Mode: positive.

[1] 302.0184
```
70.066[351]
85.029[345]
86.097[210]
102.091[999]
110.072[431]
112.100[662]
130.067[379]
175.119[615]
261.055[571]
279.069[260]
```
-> Fragments with one fitting formula: 86.097 C5H12N+, 85.029 C4H5O2+, 70.066 C4H8N+. Often a marker: 86.097 (leucine or isoleucine immonium), 70.066 (proline immonium); isomers are possible. Elutes at 42 s.

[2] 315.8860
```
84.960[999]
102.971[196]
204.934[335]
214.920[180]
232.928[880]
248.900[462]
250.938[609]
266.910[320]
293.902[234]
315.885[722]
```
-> Likely inorganic or metal-containing ion. Estimated probability 0.80. Elutes at 12 s.

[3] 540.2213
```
110.071[999] [C5H8N3+]
159.093[175]
165.078[95]
239.184[63]
296.155[231] [C9H22N5O6+]
297.157[70]
306.122[113]
324.150[248]
351.143[62]
529.235[56]
```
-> Ion C25H30N7O7+, likely [M+H]+ of C25H29N7O7; structure open. Estimated probability 0.83. Elutes at 33 s.

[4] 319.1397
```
130.065[123] [C9H8N+]
132.081[188] [C9H10N+]
159.092[999] [C10H11N2+]
160.095[143]
170.060[539] [C11H8NO+]
171.063[79]
187.087[89] [C11H11N2O+]
222.043[61]
285.086[173]
302.113[363] [C15H16N3O4+]
```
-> Likely Trp-Asn, NC(=O)CC(NC(=O)C(N)Cc1c[nH]c2ccccc12)C(=O)O or a close isomer (C15H18N4O4, [M+H]+). Class: Carboxylic acids and derivatives. Estimated probability 0.77. Elutes at 28 s.
Ranked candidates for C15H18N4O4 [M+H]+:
- Trp-Asn, NC(=O)CC(NC(=O)C(N)Cc1c[nH]c2ccccc12)C(=O)O (77%)
- other (23%)

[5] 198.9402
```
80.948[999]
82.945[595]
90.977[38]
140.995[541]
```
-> Likely inorganic or metal-containing ion. Estimated probability 0.80. Elutes at 14 s.

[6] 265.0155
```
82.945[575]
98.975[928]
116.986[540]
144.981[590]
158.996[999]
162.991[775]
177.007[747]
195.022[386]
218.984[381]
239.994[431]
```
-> Reads as calcium adduct ion (CaC12H10O3Na+). Estimated probability 0.73. Elutes at 13 s.

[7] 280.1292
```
87.055[441] [C3H7N2O+]
120.081[533] [C8H10N+]
132.067[252]
149.025[279]
166.089[241]
175.087[469] [C10H11N2O+]
200.071[999] [C12H10NO2+]
221.091[378] [C11H13N2O3+]
246.079[481]
263.106[211]
```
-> Likely asparaginyl-phenylalanine, NC(=O)CC(N)C(=O)NC(Cc1ccccc1)C(=O)O or a close isomer (C13H17N3O4, [M+H]+). Estimated probability 0.74. Elutes at 37 s.
Ranked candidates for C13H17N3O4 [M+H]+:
- asparaginyl-phenylalanine, NC(=O)CC(N)C(=O)NC(Cc1ccccc1)C(=O)O (74%)
- NC(=O)CC(N)C(=O)NC(=O)C(O)Cc1ccccc1 (in silico) (5%)
- other (21%)

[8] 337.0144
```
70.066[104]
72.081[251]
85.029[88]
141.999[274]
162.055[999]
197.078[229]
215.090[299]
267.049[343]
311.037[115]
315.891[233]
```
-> Fragments with one fitting formula: 85.029 C4H5O2+, 72.081 C4H10N+, 70.066 C4H8N+. Elutes at 96 s.

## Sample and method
Organism: Homo sapiens
Mass spectrometer: Q Exactive
Preparation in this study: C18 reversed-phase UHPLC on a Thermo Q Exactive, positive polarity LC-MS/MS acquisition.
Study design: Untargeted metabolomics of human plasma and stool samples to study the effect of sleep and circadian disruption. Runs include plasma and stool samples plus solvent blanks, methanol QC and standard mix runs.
Material: blood plasma
Method: C18 RP-UHPLC, positive mode, Q Exactive
Project: ONR HumanStudy
Tags: Sleep
MassIVE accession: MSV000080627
